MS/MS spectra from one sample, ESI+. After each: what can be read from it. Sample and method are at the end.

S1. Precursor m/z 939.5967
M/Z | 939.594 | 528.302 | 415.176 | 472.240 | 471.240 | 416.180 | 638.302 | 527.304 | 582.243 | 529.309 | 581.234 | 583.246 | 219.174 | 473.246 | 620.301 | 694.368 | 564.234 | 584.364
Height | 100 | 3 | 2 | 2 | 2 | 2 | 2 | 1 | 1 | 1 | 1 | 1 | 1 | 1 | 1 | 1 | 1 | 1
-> Ion formula probably C56H84NaO10+. RT = 515 s.
Candidates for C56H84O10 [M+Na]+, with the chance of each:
  CC(C)(C)c1cc(CCC(=O)OCC(CO)(COC(=O)CCc2cc(C(C)(C)C)c(O)c(C(C)(C)C)c2)COC(=O)CCc2cc(C(C)(C)C)c(O)c(C(C)(C)C)c2)cc(C(C)(C)C)c1O (0.38)
  none of these (0.62)

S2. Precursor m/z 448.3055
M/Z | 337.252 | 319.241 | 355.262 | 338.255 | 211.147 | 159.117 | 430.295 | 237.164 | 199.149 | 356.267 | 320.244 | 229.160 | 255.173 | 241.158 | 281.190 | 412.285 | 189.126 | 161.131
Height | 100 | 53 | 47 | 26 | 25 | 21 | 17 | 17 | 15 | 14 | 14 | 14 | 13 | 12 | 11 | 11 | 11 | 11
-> Mass differences fit H2O to 430.295, 2 H2O to 412.285. [M+H]+ of C26H41NO5; best candidate, uncertain: 7-oxo-glycolithocholate, CC(CCC(=O)NCC(=O)O)C1CCC2C3C(=O)CC4CC(O)CCC4(C)C3CCC12C. Class: Steroids and steroid derivatives. RT = 283 s.
Candidates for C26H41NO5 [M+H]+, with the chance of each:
  7-oxo-glycolithocholate, CC(CCC(=O)NCC(=O)O)C1CCC2C3C(=O)CC4CC(O)CCC4(C)C3CCC12C (0.70)
  none of these (0.30)

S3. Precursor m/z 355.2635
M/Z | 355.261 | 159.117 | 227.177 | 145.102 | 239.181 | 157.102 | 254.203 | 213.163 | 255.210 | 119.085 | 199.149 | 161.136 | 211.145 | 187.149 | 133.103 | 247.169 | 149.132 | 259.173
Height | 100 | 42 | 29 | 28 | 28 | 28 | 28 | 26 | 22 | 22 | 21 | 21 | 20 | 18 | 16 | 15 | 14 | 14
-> Ion formula C24H35O2+; adduct and structure open. RT = 294 s

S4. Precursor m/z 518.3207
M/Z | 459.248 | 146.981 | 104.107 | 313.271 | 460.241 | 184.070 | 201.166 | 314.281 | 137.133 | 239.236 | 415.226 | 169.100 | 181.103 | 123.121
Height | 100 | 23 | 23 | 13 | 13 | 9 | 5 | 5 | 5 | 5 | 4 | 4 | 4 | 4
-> Mass differences fit C3H9N to 459.248. Main product ions: 459.248 C21H41NaO7P+, 146.981 C2H5NaO4P+. A weak lead: LPC 16:0, C24H50NO7P, [M+Na]+. RT = 351 s

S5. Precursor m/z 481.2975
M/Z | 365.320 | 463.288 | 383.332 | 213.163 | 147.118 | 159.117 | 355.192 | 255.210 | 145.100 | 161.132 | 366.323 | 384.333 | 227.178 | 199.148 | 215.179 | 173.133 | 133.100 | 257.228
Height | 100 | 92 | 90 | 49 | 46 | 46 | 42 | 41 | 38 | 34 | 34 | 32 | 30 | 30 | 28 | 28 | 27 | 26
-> Mass differences fit H2O to 463.288. C27H45O5S+; most likely C27H48O7S as [M+H-2H2O]+. No structure assigned. Class: Steroids and steroid derivatives. RT = 313 s.
Candidates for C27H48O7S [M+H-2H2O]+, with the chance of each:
  CC(CCCC(C)C1CCC2C3C(O)CC4CC(O)CCC4(C)C3CC(O)C12C)COS(=O)(=O)O (in silico) (0.10)
  none of these (0.90)

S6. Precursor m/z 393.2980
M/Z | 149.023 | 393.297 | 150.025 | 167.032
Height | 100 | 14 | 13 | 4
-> C22H42NaO4+; most likely C22H42O4 as [M+Na]+. No structure assigned. RT = 488 s

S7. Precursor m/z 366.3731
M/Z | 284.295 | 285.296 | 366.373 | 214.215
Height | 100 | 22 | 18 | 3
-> [M+H]+ of C24H47NO; probably N-cyclohexyloctadecanamide, CCCCCCCCCCCCCCCCCC(=O)NC1CCCCC1 or a near isomer. Class: Fatty Acyls. RT = 513 s.
Candidates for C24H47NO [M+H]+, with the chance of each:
  N-cyclohexyloctadecanamide, CCCCCCCCCCCCCCCCCC(=O)NC1CCCCC1 (0.77)
  none of these (0.23)

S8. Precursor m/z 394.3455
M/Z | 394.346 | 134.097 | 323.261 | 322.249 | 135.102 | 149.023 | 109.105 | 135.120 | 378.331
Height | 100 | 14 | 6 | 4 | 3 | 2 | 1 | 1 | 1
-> Ion formula probably C28H44N+. A better scan would help confirm this. RT = 522 s.
Candidates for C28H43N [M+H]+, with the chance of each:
  DODPA, CC(C)(C)CC(C)(C)c1ccc(Nc2ccc(C(C)(C)CC(C)(C)C)cc2)cc1 (0.34)
  CCCCCC(C)(C)c1ccc(Nc2ccc(C(C)(C)CCCCC)cc2)cc1 (0.12)
  CCC(C)(C)C(C)(C)c1ccc(Nc2ccc(C(C)(C)C(C)(C)CC)cc2)cc1 (0.05)
  none of these (0.49)

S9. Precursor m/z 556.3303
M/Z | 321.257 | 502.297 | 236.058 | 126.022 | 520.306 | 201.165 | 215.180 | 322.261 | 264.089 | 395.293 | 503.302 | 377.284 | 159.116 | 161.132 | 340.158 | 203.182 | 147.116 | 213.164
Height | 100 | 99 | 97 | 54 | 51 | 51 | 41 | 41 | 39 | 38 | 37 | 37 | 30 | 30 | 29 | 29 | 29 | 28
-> C29H50NO7S+; most likely C29H49NO7S as [M+H]+. No structure assigned. Class: Steroids and steroid derivatives. RT = 295 s.
Candidates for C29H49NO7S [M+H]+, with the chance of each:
  CC(C(=O)CCC(C)C1CCC2C3C(O)CC4CC(O)CCC4(C)C3CCC12C)C(=O)NCCS(=O)(=O)O (in silico) (0.23)
  none of these (0.77)

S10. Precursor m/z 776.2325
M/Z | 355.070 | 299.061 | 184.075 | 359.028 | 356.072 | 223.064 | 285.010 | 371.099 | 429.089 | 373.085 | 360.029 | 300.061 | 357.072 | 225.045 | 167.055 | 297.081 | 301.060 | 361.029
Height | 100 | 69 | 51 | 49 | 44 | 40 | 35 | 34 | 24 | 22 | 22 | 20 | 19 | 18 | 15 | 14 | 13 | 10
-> Reads as siloxane background ion. RT = 532 s

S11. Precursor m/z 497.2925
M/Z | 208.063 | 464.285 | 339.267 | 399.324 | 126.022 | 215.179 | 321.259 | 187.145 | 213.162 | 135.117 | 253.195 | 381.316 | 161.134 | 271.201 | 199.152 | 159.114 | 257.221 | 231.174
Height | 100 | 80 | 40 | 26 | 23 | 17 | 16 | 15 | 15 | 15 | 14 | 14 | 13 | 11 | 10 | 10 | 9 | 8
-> Ion formula C27H45O6S+; adduct and structure open. A better scan would help confirm this. Some main peaks are unassigned, so the spectrum may be mixed. RT = 278 s

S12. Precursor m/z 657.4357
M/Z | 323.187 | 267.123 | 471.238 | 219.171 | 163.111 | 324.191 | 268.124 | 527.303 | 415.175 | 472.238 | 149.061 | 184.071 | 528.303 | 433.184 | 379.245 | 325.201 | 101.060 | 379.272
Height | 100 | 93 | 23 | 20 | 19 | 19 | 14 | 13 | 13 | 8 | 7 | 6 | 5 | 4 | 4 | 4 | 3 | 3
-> Ion formula C39H61O8+; adduct and structure open. RT = 441 s

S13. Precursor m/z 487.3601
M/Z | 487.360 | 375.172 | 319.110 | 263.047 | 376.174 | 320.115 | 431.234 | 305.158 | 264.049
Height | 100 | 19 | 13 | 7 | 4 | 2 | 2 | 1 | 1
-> Ion formula probably C25H52NaO7+. Another ion of the same compound would help confirm this. RT = 408 s

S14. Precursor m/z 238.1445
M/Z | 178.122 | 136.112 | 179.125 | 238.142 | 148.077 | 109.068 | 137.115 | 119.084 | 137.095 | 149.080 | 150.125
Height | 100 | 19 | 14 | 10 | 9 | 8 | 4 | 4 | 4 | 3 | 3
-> Mass differences fit C2H4O2 to 178.122. C13H20NO3+; most likely C13H19NO3 as [M+H]+. No structure assigned. A better scan would help confirm this. RT = 278 s

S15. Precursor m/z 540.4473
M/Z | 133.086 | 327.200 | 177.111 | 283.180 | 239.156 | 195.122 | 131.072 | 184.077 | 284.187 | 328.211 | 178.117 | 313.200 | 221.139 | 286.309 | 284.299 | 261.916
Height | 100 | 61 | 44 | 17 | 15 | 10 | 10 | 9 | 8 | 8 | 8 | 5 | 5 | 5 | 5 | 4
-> Ion formula probably C28H62NO8+. The call may need more than this one scan. RT = 426 s

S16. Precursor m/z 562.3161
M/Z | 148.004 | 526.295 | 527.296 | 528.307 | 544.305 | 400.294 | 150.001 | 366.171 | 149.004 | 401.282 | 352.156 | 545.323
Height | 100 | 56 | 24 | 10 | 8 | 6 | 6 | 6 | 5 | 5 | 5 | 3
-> Mass differences fit 2 H2O to 526.295. Peaks explained: 544.305 C29H47NNaO5S+, 366.171 C17H29NNaO4S+, 149.004 C6H6NaOS+. Ion formula probably C29H49NNaO6S+. Class: Steroids and steroid derivatives. RT = 307 s.
Candidates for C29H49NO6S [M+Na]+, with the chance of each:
  CCC1C(=O)C2C3CCC(C(C)CC(C)C(=O)NCCS(=O)(=O)O)C3(C)CCC2C2(C)CCC(O)CC12 (0.07)
  CC(C=CCC(C)C1CCC2C3C(O)CC4CC(O)CCC4(C)C3CCC12C)C(=O)NCCS(=O)(=O)O (in silico) (0.06)
  none of these (0.87)

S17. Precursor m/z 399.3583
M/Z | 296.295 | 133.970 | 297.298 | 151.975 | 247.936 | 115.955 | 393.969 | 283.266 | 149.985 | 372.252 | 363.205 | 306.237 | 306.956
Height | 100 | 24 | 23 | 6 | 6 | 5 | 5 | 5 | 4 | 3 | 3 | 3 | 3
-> [M+H]+ of C23H46N2O3; probably pendecamaine, CCCCCCCCCCCCCCCC(=O)NCCC[N+](C)(C)CC(=O)[O-] or a near isomer. RT = 348 s.
Candidates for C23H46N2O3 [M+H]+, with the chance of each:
  pendecamaine, CCCCCCCCCCCCCCCC(=O)NCCC[N+](C)(C)CC(=O)[O-] (0.71)
  none of these (0.29)

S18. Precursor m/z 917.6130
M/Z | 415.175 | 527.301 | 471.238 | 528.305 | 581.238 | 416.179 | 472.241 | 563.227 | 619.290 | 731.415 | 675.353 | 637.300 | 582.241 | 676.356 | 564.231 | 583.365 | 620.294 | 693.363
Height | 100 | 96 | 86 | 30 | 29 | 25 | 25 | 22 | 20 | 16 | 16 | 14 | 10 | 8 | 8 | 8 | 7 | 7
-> [M+H]+ of C56H84O10; best candidate, uncertain: CC(C)(C)c1cc(CCC(=O)OCC(CO)(COC(=O)CCc2cc(C(C)(C)C)c(O)c(C(C)(C)C)c2)COC(=O)CCc2cc(C(C)(C)C)c(O)c(C(C)(C)C)c2)cc(C(C)(C)C)c1O. A better scan would help confirm this. RT = 515 s.
Candidates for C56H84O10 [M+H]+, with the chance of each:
  CC(C)(C)c1cc(CCC(=O)OCC(CO)(COC(=O)CCc2cc(C(C)(C)C)c(O)c(C(C)(C)C)c2)COC(=O)CCc2cc(C(C)(C)C)c(O)c(C(C)(C)C)c2)cc(C(C)(C)C)c1O (0.68)
  none of these (0.32)

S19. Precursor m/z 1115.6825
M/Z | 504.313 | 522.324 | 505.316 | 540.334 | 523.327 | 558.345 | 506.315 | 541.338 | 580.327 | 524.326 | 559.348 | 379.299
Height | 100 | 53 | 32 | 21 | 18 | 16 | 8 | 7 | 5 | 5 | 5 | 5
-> Ion formula C58H103N2O14S2+; adduct and structure open. RT = 283 s

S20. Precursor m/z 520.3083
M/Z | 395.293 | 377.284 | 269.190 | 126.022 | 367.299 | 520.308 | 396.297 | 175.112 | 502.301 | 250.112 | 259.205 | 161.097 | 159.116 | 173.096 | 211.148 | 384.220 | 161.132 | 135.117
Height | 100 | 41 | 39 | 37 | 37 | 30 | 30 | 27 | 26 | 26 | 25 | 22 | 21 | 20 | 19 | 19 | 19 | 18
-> Low-mass fragments fit 161.132 C12H17+, 159.116 C12H15+, 135.117 C10H15+. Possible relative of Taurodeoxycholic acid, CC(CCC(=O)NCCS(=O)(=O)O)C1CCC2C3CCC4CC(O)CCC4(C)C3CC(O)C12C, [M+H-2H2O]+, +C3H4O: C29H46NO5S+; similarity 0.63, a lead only. RT = 334 s

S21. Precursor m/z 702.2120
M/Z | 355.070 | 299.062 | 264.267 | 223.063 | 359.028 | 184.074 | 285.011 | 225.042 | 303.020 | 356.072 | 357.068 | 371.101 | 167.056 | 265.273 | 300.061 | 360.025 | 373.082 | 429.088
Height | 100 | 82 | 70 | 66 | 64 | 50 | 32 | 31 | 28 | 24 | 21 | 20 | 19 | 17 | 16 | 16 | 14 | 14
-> Reads as siloxane background ion. RT = 511 s

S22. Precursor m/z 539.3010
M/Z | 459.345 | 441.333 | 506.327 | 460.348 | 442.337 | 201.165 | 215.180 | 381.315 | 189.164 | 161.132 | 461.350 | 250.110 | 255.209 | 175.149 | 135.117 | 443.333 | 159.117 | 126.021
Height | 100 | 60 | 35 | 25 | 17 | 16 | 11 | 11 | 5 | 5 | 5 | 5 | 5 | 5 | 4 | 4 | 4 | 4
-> Mass differences fit SO3 to 459.345. C27H48NaO7S+; most likely C27H48O7S as [M+Na]+. No structure assigned. Class: Steroids and steroid derivatives. RT = 313 s

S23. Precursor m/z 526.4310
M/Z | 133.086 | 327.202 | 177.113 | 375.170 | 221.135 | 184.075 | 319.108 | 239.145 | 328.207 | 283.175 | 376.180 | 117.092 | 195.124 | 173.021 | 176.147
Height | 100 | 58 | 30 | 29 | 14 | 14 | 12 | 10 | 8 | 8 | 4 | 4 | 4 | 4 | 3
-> Ion formula probably C27H60NO8+. The call may need more than this one scan. RT = 408 s.
Candidates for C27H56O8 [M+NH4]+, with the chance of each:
  CCCCCCCCCCCCCOCCOCCOCCOCCOCCOCCOCCO (0.08)
  CCCCCCCCCCCC(C)OCCOCCOCCOCCOCCOCCOCCO (in silico) (0.07)
  CC(C)CCCCCCCCCCOCCOCCOCCOCCOCCOCCOCCO (0.03)
  CCCCC(CCCC)(CCCC)OCCOCCOCCOCCOCCOCCOCCO (0.03)
  none of these (0.79)

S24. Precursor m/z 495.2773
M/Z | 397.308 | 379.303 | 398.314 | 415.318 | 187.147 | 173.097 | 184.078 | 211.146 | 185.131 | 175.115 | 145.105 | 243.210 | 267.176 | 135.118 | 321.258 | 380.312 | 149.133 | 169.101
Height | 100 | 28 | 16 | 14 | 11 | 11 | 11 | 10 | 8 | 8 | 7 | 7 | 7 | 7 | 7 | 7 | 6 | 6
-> Ion formula probably C27H43O6S+. RT = 318 s

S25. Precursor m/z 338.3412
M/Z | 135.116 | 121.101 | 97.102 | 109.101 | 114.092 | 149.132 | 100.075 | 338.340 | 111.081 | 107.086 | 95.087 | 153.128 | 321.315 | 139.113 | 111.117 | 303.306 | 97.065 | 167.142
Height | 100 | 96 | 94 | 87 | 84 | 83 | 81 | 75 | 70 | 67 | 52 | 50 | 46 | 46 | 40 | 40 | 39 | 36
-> Mass differences fit NH3 to 321.315. Ion formula C22H44NO+; adduct and structure open. Class: Fatty Acyls. RT = 497 s

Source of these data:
Listed for the study as a whole: Alouatta sara, Amazona leucocephala, apteryx mantelli, Arapaima gigas
Instrument: maXis
Sample metadata: extract: methanol, 6x diluted; method: Kinetex Polar C18, qTOF maXis, positive mode
Title: FB-IIN-GNPS Bile acids animal extracts 88 pos
Keywords: bile acids, animal extract
